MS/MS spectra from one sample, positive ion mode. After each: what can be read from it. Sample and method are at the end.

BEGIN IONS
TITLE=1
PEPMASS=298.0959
119.0356 123 C5H3N4+
136.0620 999 C5H6N5+ protonated adenine
137.0655 70
END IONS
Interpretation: Likely 5'-methylthioadenosine, CSCC1OC(n2cnc3c(N)ncnc32)C(O)C1O (C11H15N5O3S, [M+H]+). Estimated probability 0.73. Retention 310 s. Energy setting: 15.
Candidates for C11H15N5O3S [M+H]+, with the chance of each: 5'-methylthioadenosine, CSCC1OC(n2cnc3c(N)ncnc32)C(O)C1O, p=0.73; something else, p=0.27

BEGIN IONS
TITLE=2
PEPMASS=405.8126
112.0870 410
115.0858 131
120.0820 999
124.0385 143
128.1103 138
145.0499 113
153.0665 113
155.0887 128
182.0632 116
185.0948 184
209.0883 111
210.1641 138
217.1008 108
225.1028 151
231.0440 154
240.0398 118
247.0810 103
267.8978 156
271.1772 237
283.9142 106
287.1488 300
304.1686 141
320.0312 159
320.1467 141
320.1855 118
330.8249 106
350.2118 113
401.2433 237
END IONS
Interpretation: Low-mass fragments fit 120.0820 C8H10N+, 115.0858 C5H11N2O+. No formula scored well. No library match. The spectrum may be mixed. Retention 339 s. Energy setting: 15.

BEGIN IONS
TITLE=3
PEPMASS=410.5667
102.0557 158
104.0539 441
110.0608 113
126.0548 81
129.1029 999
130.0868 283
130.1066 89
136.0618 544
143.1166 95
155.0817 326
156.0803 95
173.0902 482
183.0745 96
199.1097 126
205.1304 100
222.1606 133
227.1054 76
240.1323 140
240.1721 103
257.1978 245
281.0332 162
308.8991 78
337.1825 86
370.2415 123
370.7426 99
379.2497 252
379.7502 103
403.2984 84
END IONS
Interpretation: Low-mass fragments fit 110.0608 C6H8NO+, 102.0557 C4H8NO2+. No formula scored well. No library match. The spectrum may be mixed. Retention 300 s. Energy setting: 15.

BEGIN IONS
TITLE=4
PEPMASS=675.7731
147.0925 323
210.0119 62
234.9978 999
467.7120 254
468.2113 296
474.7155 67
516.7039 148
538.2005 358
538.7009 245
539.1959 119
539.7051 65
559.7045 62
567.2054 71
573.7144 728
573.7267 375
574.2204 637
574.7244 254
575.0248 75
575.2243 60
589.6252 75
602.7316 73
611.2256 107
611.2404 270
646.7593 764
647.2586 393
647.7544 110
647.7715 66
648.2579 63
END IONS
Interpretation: Likely multiply charged ion. Another ion of the same compound would help confirm this. Estimated probability 0.90. The spectrum may be mixed. Retention 289 s. Energy setting: 15.

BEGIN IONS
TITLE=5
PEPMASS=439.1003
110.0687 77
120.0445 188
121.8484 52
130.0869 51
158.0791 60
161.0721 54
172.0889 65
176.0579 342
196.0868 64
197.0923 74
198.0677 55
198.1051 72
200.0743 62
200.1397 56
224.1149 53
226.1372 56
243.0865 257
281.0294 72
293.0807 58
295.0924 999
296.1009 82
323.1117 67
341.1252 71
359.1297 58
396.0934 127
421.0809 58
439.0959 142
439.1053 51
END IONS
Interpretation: The ion is C17H20N4O8P+. This scan alone may not settle the call. The spectrum may be mixed. Retention 336 s. Energy setting: 15.

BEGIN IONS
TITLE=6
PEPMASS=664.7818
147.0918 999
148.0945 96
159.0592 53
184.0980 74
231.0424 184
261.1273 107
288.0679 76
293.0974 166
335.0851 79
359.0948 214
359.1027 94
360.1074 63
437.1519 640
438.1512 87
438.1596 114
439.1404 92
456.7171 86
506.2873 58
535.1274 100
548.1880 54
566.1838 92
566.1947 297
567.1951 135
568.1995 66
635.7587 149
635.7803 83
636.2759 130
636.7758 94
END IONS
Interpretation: Likely multiply charged ion. Another ion of the same compound would help confirm this. Estimated probability 0.90. The spectrum may be mixed. Retention 293 s. Energy setting: 15.

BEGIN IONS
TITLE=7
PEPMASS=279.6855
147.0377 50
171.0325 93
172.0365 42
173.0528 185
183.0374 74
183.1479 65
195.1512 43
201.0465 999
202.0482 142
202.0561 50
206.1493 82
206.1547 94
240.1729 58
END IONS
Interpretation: Likely multiply charged ion. Another ion of the same compound would help confirm this. Estimated probability 0.90. The spectrum may be mixed. Retention 319 s. Energy setting: 15.

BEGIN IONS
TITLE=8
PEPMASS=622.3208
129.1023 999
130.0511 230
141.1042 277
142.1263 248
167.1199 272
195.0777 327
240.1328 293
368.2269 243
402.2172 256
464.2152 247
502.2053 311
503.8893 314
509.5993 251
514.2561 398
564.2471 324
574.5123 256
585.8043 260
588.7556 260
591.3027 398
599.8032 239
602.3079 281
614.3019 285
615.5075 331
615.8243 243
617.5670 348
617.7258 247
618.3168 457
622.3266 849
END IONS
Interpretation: Low-mass fragments fit 130.0511 C5H8NO3+. No formula scored well. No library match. The spectrum may be mixed. Retention 324 s. Energy setting: 15.

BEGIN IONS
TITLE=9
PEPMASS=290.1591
101.0236 999 C4H5O3+
102.0267 104
117.8596 53
129.0528 180
137.0281 65
141.9830 57
144.1013 209 C7H14NO2+
144.1050 106
144.1915 111
145.1051 154
148.0663 50
151.0883 44
176.9547 88
187.0349 102
203.1544 43
211.0730 44
212.8710 82
231.0878 40 C10H15O6+
248.1659 49
290.1589 296 C13H24NO6+ precursor
END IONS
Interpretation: Best ion formula, uncertain: C13H24NO6+. Estimated probability 0.55. Retention 297 s. Energy setting: 15.

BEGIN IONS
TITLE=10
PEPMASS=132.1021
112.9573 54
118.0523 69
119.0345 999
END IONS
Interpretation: Best ion formula, uncertain: C6H14NO2+. Some main peaks are unassigned, so the spectrum may be mixed. Retention 310 s. Energy setting: 15.

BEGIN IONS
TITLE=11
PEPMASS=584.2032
110.0107 41
118.0317 157 C4H8NOS+
131.0445 109
147.0589 230 C5H11N2OS+
149.0743 119 C5H13N2OS+
177.0329 81
181.0475 58 C5H13N2OS2+
185.0352 42
185.0418 53
199.0702 44
231.0438 402
254.0623 51
288.0615 57
307.0880 63
325.0986 999
326.0984 77
326.1053 112
327.0930 73
327.1054 52
379.1126 56
436.1271 121
437.1510 161
454.1358 102
454.1508 49
566.1942 124 C21H36N5O9S2+
584.1967 92
END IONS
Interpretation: Best ion formula, uncertain: C21H38N5O10S2+. Estimated probability 0.52. Retention 318 s. Energy setting: 15.

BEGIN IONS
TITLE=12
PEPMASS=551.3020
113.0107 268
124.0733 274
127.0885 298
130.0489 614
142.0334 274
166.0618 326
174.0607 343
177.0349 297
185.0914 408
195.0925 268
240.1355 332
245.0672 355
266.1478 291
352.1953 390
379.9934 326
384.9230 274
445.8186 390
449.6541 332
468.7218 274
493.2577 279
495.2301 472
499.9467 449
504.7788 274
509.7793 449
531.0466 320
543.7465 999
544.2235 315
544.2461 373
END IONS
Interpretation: Best ion formula, uncertain: C28H39N8O4+. This scan alone may not settle the call. The spectrum may be mixed. Retention 339 s. Energy setting: 15.

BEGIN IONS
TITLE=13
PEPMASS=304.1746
115.0758 66 C6H11O2+
125.0599 999 C7H9O2+
126.0650 42
143.0695 55
144.1022 200 C7H14NO2+
145.1049 42
227.0887 84
304.1753 227 C14H26NO6+ precursor
END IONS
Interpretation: Probably CAR 7:1;O2, C14H25NO6, as [M+H]+. Estimated probability 0.73. Retention 297 s. Energy setting: 15.

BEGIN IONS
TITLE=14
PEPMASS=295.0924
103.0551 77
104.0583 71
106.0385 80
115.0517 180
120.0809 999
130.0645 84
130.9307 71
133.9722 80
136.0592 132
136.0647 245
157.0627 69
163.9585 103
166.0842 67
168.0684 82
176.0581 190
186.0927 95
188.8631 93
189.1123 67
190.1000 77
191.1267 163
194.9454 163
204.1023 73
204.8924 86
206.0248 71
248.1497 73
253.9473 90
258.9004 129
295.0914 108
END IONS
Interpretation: The ion is C14H11N6O2+. This scan alone may not settle the call. Retention 333 s. Energy setting: 15.

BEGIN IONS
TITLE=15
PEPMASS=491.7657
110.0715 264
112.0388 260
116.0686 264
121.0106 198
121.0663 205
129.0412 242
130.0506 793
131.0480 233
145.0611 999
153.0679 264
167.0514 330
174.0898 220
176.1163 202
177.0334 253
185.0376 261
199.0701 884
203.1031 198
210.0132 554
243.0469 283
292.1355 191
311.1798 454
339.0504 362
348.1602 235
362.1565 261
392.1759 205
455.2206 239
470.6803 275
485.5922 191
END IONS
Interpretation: Low-mass fragments fit 130.0506 C5H8NO3+, 121.0663 C8H9O+. No formula scored well. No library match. The spectrum may be mixed. Retention 349 s. Energy setting: 15.

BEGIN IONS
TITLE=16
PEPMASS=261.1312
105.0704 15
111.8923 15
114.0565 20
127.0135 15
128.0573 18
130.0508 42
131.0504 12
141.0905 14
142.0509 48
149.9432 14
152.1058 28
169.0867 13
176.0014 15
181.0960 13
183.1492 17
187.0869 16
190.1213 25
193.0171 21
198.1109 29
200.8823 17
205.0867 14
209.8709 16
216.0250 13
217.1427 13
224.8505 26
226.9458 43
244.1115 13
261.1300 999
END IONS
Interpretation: Losses from the precursor: CO2 to 217.1427. Low-mass fragments fit 105.0704 C8H9+. No formula scored well. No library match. Retention 305 s. Energy setting: 15.

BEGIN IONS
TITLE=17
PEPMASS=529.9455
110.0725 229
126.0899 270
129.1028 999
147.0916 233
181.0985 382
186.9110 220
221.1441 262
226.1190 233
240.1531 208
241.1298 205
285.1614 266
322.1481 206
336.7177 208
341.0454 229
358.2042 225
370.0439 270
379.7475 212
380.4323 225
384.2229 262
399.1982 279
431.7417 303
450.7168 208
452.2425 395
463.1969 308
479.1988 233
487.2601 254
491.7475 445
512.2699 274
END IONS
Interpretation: Likely multiply charged ion. Another ion of the same compound would help confirm this. Estimated probability 0.90. The spectrum may be mixed. Retention 294 s. Energy setting: 15.

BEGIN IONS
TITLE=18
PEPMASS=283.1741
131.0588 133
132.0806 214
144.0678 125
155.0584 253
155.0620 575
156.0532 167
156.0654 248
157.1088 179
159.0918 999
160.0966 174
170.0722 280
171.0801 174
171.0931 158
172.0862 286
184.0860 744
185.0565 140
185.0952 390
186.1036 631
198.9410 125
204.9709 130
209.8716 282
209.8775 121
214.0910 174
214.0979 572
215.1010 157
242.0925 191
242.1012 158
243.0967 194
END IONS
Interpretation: Ranked ion formulas (unconfirmed): C13H23N4O3+ (score 0.15, explains 73%). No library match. Retention 347 s. Energy setting: 15.

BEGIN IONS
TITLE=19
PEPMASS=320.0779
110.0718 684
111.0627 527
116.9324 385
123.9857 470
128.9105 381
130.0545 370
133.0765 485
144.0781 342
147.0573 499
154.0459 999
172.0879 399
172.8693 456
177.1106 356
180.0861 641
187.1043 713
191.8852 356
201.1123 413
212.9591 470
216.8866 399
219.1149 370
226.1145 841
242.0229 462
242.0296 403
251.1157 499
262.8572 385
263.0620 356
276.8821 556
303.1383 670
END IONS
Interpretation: The ion is C11H15N5NaO3S+. Another ion of the same compound would help confirm this. Some main peaks are unassigned, so the spectrum may be mixed. Retention 312 s. Energy setting: 15.

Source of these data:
Mass spectrometer: Waters SYNAPT G2-S
